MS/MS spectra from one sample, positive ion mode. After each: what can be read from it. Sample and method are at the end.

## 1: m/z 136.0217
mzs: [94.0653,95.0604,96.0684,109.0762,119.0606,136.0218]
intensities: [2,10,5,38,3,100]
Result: No formula scored well. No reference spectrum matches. RT = 9.2 min

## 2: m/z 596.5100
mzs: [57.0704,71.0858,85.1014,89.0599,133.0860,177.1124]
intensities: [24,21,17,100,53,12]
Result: C32H70NO8+; most likely C32H66O8 as [M+NH4]+. No structure assigned. Likely class: Organooxygen compounds. Estimated probability 0.85. RT = 9.2 min.
Structure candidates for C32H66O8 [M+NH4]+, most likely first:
CCCCCCCCCCCCCCCCCCOCCOCCOCCOCCOCCOCCOCCO (0.49)
something else (0.51)
Annotated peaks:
85.1014 C6H13+
71.0858 C5H11+
57.0704 C4H9+

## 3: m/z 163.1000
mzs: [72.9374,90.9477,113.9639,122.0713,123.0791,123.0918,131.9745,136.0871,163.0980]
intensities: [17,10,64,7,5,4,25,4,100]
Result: No formula scored well. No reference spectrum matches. RT = 9.2 min

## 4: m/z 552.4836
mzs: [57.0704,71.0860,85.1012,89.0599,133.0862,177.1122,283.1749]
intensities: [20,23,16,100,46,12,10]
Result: [M+NH4]+ of C30H62O7; a weak lead is CCCCCCCCCCCCCCCCCCOCCOCCOCCOCCOCCOCCO or something close to it. Likely class: Organooxygen compounds. Estimated probability 0.67. RT = 9.2 min.
Structure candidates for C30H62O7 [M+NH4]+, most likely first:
CCCCCCCCCCCCCCCCCCOCCOCCOCCOCCOCCOCCO (0.67)
something else (0.33)
Annotated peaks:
283.1749 C12H27O7+
85.1012 C6H13+
71.0860 C5H11+
57.0704 C4H9+

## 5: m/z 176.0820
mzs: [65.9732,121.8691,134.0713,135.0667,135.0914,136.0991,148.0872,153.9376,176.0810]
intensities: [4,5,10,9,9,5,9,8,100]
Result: C9H10N3O+; most likely C9H9N3O as [M+H]+. No structure assigned. RT = 9.2 min

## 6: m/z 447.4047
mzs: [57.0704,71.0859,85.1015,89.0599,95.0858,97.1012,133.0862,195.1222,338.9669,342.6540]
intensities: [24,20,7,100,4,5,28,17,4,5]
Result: [M+H]+ of C26H54O5; a weak lead is 2-[2-[2-(2-octadecoxyethoxy)ethoxy]ethoxy]ethanol, CCCCCCCCCCCCCCCCCCOCCOCCOCCOCCO or something close to it. Likely class: Organooxygen compounds. Estimated probability 0.52. RT = 9.2 min.
Structure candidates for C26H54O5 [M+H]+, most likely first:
2-[2-[2-(2-octadecoxyethoxy)ethoxy]ethoxy]ethanol, CCCCCCCCCCCCCCCCCCOCCOCCOCCOCCO (0.52)
something else (0.48)
Annotated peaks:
195.1222 C8H19O5+
97.1012 C7H13+
95.0858 C7H11+
85.1015 C6H13+
71.0859 C5H11+
57.0704 C4H9+

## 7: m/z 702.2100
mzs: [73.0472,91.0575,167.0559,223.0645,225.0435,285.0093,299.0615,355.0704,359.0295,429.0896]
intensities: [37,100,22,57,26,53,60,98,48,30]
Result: Reads as siloxane background ion. Estimated probability 0.95. RT = 9.3 min

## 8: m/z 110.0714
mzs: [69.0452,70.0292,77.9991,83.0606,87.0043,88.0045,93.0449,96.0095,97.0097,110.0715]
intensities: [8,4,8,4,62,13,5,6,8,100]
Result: Ion formula probably C5H8N3+. A better scan would help confirm this. RT = 9.3 min

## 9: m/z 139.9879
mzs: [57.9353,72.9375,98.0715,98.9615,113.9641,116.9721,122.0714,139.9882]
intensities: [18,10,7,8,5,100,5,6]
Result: Reads as nickel adduct ion (NiC4H6N2+). Estimated probability 0.60. RT = 9.3 min

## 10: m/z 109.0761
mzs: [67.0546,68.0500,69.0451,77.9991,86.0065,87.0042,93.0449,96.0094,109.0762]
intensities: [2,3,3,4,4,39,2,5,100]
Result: C6H9N2+; most likely C6H8N2 as [M+H]+. No structure assigned. RT = 9.3 min

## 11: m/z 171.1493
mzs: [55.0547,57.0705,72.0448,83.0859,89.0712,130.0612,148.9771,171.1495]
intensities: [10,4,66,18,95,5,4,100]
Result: C9H19N2O+; most likely C9H18N2O as [M+H]+. No structure assigned. Estimated probability 0.90. RT = 9.3 min.
Structure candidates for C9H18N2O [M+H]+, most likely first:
3-Cyclohexyl-1,1-dimethylurea, CN(C)C(=O)NC1CCCCC1 (0.23)
something else (0.77)
Annotated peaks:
171.1495 C9H19N2O+ (precursor)
89.0712 C3H9N2O+ (C6H10 lost)
83.0859 C6H11+ (C3H8N2O lost)
72.0448 C3H6NO+ (C6H13N lost)
57.0705 C4H9+ (C5H10N2O lost)
55.0547 C4H7+ (C5H12N2O lost)

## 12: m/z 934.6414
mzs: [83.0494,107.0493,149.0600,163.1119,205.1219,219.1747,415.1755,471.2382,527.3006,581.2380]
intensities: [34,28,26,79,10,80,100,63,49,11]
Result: [M+NH4]+ of C56H84O10; best candidate, uncertain: CC(C)(C)c1cc(CCC(=O)OCC(CO)(COC(=O)CCc2cc(C(C)(C)C)c(O)c(C(C)(C)C)c2)COC(=O)CCc2cc(C(C)(C)C)c(O)c(C(C)(C)C)c2)cc(C(C)(C)C)c1O. Likely class: Benzene and substituted derivatives. Estimated probability 0.67. RT = 9.3 min.
Structure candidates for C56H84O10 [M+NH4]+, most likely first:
CC(C)(C)c1cc(CCC(=O)OCC(CO)(COC(=O)CCc2cc(C(C)(C)C)c(O)c(C(C)(C)C)c2)COC(=O)CCc2cc(C(C)(C)C)c(O)c(C(C)(C)C)c2)cc(C(C)(C)C)c1O (0.67)
something else (0.33)
Annotated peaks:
581.2380 C32H37O10+
527.3006 C31H43O7+
471.2382 C27H35O7+
415.1755 C23H27O7+
219.1747 C15H23O+
205.1219 C13H17O2+
163.1119 C11H15O+
149.0600 C9H9O2+
107.0493 C7H7O+
83.0494 C5H7O+

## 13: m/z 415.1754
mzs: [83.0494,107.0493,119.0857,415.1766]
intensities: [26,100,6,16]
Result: Tentative formulas, best first: C23H27O7+, score 0.88. Assuming C23H27O7+: fragment formulas: 119.0857 C9H11+, 107.0493 C7H7O+, 83.0494 C5H7O+. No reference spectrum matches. RT = 9.3 min

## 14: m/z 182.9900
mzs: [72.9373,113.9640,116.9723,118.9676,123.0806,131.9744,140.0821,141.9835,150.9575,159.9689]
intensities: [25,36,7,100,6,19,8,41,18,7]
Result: Reads as inorganic or metal-containing ion. Estimated probability 0.80. RT = 9.3 min

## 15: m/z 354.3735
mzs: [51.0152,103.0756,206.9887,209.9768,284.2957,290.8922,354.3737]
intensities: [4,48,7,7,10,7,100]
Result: Ion formula probably C23H48NO+. A better scan would help confirm this. RT = 9.4 min

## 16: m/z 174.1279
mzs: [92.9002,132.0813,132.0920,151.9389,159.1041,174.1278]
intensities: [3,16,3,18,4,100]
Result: Composition C12H16N+; not identified further. RT = 9.4 min

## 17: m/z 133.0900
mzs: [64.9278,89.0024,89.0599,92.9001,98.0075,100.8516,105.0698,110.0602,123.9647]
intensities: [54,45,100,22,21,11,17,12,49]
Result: By mass alone: 105.0698 C8H9+. No formula scored well. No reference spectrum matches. RT = 9.4 min

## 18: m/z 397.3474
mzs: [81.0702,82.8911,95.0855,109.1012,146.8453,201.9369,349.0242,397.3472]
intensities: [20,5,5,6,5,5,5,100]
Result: Ion formula probably C28H45O+. Estimated probability 0.89. RT = 9.6 min.
Structure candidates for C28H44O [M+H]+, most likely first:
CC(C)C(C)C=CC(C)C1CCC2C3CC(=O)C45CC4CCC5(C)C3CCC12C (0.21)
CC(C)C(C)C=CC(C)C1CCC2C3CC(=O)C4CC=CCC4(C)C3CCC12C (0.12)
CC(C)C(C)C=CC(C)C1C=CC2=C3CCC4CC(O)CCC4(C)C3CCC21C (0.10)
something else (0.57)
Annotated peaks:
397.3472 C28H45O+ (precursor)
109.1012 C8H13+
95.0855 C7H11+
81.0702 C6H9+

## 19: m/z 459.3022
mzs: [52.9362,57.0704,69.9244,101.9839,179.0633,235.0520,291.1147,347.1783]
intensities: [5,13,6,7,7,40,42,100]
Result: C28H44O3P+; most likely C28H43O3P as [M+H]+. No structure assigned. Likely class: Benzene and substituted derivatives. Estimated probability 0.87. RT = 9.6 min.
Structure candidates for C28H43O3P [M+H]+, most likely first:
bis(2,4-ditert-butylphenyl) hydrogen phosphite, CC(C)(C)c1ccc(OP(O)Oc2ccc(C(C)(C)C)cc2C(C)(C)C)c(C(C)(C)C)c1 (0.49)
bis(3,5-ditert-butylphenyl) hydrogen phosphite, CC(C)(C)c1cc(OP(O)Oc2cc(C(C)(C)C)cc(C(C)(C)C)c2)cc(C(C)(C)C)c1 (0.03)
bis(3,4-ditert-butylphenyl) hydrogen phosphite, CC(C)(C)c1ccc(OP(O)Oc2ccc(C(C)(C)C)c(C(C)(C)C)c2)cc1C(C)(C)C (0.03)
something else (0.45)
Annotated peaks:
347.1783 C20H28O3P+ (C8H16 lost)
291.1147 C16H20O3P+ (C12H24 lost)
235.0520 C12H12O3P+
57.0704 C4H9+

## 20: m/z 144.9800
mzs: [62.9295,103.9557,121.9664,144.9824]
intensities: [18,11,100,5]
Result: Reads as inorganic or metal-containing ion. A better scan would help confirm this. Estimated probability 0.66. RT = 9.6 min

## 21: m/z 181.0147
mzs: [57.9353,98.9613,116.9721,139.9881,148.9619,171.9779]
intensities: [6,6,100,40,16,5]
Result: Reads as inorganic or metal-containing ion. Estimated probability 0.80. RT = 9.6 min

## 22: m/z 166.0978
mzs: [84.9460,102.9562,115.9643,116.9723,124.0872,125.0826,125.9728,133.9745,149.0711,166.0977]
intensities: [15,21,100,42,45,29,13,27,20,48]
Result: Composition C8H12N3O+; not identified further. A better scan would help confirm this. Much of the strong signal is not assigned to this ion. RT = 9.6 min

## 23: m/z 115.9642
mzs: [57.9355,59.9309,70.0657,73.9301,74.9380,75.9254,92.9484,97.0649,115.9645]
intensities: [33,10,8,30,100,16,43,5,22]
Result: Reads as inorganic or metal-containing ion. Estimated probability 0.80. RT = 9.7 min

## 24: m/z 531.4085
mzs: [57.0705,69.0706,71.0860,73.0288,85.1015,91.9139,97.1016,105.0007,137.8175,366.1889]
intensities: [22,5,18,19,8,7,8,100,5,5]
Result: [M+H]+ of C30H58O5S; probably CCCCCCCCCCCCOC(=O)CCSCCC(=O)OCCCCCCC(O)CCCCC or a near isomer. Likely class: Carboxylic acids and derivatives. Estimated probability 0.84. RT = 9.7 min.
Structure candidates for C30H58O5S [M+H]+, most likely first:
Didodecyl 3,3'-sulphinylbispropionate, CCCCCCCCCCCCOC(=O)CC[S+]([O-])CCC(=O)OCCCCCCCCCCCC (0.30)
CCCCCCCCCCCCOC(=O)CCSCCC(=O)OCCCCCCC(O)CCCCC (0.05)
CCCCCCCCCCCCOC(=O)CCSCC(O)C(=O)OCCCCCCCCCCCC (0.04)
CC(C)CCCCCCCCCOC(=O)CC[S+]([O-])CCC(=O)OCCCCCCCCCC(C)C (in silico) (0.03)
CCCCCCCCCCCCOC(=O)CCSCCC(=O)OCCCCCCCCCCCCO (in silico) (0.03)
something else (0.55)
Annotated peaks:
105.0007 C3H5O2S+
97.1016 C7H13+
85.1015 C6H13+
73.0288 C3H5O2+
71.0860 C5H11+
69.0706 C5H9+
57.0705 C4H9+

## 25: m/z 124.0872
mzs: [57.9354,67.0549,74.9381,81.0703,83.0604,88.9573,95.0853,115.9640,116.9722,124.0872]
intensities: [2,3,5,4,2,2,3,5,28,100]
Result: Reads as inorganic or metal-containing ion. Estimated probability 0.80. RT = 9.8 min

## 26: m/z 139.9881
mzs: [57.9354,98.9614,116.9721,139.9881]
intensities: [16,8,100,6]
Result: Reads as inorganic or metal-containing ion. Estimated probability 0.80. RT = 9.8 min

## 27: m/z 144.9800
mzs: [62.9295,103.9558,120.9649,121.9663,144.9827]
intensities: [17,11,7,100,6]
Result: Reads as inorganic or metal-containing ion. Estimated probability 0.80. RT = 10.1 min

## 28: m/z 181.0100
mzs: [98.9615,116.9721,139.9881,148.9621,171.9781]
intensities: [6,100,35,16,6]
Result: Reads as inorganic or metal-containing ion. Estimated probability 0.80. RT = 10.1 min

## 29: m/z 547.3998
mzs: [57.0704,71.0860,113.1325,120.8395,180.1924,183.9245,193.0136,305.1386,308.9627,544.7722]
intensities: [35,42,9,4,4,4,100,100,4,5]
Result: C33H55O6+; most likely C33H54O6 as [M+H]+. No structure assigned. Likely class: Benzene and substituted derivatives. Estimated probability 0.99. RT = 10.1 min.
Structure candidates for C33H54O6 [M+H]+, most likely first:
Tris(2-ethylhexyl)trimellitate, CCCCC(CC)COC(=O)c1ccc(C(=O)OCC(CC)CCCC)c(C(=O)OCC(CC)CCCC)c1 (0.30)
tris(6-methylheptyl) benzene-1,2,4-tricarboxylate, CC(C)CCCCCOC(=O)c1ccc(C(=O)OCCCCCC(C)C)c(C(=O)OCCCCCC(C)C)c1 (0.12)
trioctyl benzene-1,2,4-tricarboxylate, CCCCCCCCOC(=O)c1ccc(C(=O)OCCCCCCCC)c(C(=O)OCCCCCCCC)c1 (0.11)
tris(2-ethylhexyl) benzene-1,2,3-tricarboxylate, CCCCC(CC)COC(=O)c1cccc(C(=O)OCC(CC)CCCC)c1C(=O)OCC(CC)CCCC (0.04)
tris(6-methylheptyl) benzene-1,2,3-tricarboxylate, CC(C)CCCCCOC(=O)c1cccc(C(=O)OCCCCCC(C)C)c1C(=O)OCCCCCC(C)C (0.04)
something else (0.39)
Annotated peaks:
305.1386 C17H21O5+
193.0136 C9H5O5+
113.1325 C8H17+
71.0860 C5H11+
57.0704 C4H9+

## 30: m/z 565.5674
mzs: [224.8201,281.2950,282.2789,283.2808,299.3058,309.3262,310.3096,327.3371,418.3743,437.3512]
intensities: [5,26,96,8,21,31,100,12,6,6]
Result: Composition C36H73N2O2+; not identified further. Likely class: Fatty Acyls. Estimated probability 1.00. RT = 10.1 min.
Annotated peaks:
327.3371 C20H43N2O+
309.3262 C20H41N2+
299.3058 C18H39N2O+
282.2789 C18H36NO+
281.2950 C18H37N2+

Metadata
Source: Homo sapiens
Instrument: Q Exactive
Preparation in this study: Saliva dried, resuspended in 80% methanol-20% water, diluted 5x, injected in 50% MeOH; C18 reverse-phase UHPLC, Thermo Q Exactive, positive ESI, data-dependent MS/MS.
Run details: extract: 80% methanol; time: 16:00 h; material: saliva
Title: SEED - Saliva Dataset
Keywords: saliva, human, SEED
